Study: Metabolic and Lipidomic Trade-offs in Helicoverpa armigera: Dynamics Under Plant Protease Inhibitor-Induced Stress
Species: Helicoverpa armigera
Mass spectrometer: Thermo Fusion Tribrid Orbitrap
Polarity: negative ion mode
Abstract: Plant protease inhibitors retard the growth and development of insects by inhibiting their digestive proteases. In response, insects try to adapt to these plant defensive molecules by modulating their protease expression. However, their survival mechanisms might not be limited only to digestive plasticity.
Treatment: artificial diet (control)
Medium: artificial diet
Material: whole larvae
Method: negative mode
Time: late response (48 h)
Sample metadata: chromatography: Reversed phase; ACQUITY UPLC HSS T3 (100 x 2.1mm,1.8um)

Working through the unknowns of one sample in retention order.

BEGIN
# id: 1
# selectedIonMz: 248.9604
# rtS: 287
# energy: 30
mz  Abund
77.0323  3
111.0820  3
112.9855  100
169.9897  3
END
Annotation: Reads as inorganic or metal-containing ion. (p = 0.65)

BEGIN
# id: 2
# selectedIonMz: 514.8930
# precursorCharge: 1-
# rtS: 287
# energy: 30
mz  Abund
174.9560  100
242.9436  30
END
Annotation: Reads as inorganic or metal-containing ion. (p = 0.65)

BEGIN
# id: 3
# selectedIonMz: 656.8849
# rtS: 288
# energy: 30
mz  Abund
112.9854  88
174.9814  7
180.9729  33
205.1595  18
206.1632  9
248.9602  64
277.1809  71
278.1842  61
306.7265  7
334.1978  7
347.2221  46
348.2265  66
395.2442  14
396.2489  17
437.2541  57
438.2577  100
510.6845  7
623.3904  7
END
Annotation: Reads as inorganic or metal-containing ion. A better scan would help confirm this. (p = 0.78) The spectrum may be mixed.

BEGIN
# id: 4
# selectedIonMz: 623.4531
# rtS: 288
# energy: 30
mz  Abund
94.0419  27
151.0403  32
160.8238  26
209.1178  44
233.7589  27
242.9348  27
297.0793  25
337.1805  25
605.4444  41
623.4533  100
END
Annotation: Best ion formula, uncertain: C36H63O8-. (p = 0.51).
Ranked candidates for C36H64O8 [M-H]-: 17% CCCCCCCCCCC(O)C1CCC(C2CCC(C(O)CCCCC(O)CCCCC(O)CC3=CC(C)OC3=O)O2)O1 | 83% none of these
Assigned peaks: 623.4533 precursor | 605.4444 C36H61O7- (loss of H2O) | 337.1805 C22H25O3- | 209.1178 C12H17O3- | 151.0403 C8H7O3- | 94.0419 C6H6O-•

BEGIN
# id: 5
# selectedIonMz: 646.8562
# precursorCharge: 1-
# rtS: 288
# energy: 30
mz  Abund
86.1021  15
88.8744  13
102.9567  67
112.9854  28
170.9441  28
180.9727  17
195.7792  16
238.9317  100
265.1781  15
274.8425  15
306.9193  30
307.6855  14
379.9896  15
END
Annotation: Reads as inorganic or metal-containing ion. (p = 0.80)

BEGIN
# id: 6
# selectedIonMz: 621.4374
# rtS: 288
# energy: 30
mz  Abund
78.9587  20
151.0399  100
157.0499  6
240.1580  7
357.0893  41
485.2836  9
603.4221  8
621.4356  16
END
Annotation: Best ion formula, uncertain: C36H61O8-. A better scan would help confirm this. (p = 0.83) The spectrum may be mixed.
Ranked candidates for C35H60O6 [M+HCOO]-: 27% Daucosterol, CCC(CCC(C)C1CCC2C3CC=C4CC(OC5OC(CO)C(O)C(O)C5O)CCC4(C)C3CCC12C)C(C)C | 73% none of these
Assigned peaks: 621.4356 precursor | 157.0499 C7H9O4- | 151.0399 C8H7O3-

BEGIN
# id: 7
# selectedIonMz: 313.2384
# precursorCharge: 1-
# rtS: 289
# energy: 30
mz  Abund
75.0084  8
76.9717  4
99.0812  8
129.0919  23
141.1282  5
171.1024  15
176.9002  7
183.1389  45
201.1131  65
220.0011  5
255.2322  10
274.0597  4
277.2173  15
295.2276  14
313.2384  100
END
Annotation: Likely the lipid FA 18:1;O2 (C18H34O4, [M-H]-). (p = 0.78).
Assigned peaks: 313.2384 precursor | 295.2276 C18H31O3- (loss of H2O) | 277.2173 C18H29O2- (loss of 2 H2O) | 255.2322 C16H31O2- (loss of C2H2O2) | 201.1131 C10H17O4- | 183.1389 C11H19O2- | 171.1024 C9H15O3- | 141.1282 C9H17O- | 129.0919 C7H13O2- | 99.0812 C6H11O- | 75.0084 C2H3O3-

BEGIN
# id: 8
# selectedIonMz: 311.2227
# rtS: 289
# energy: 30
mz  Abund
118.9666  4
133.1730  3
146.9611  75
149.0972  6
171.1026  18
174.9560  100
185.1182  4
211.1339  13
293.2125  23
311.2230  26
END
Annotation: Best ion formula, uncertain: C18H31O4-. Some main peaks are unassigned, so the spectrum may be mixed.
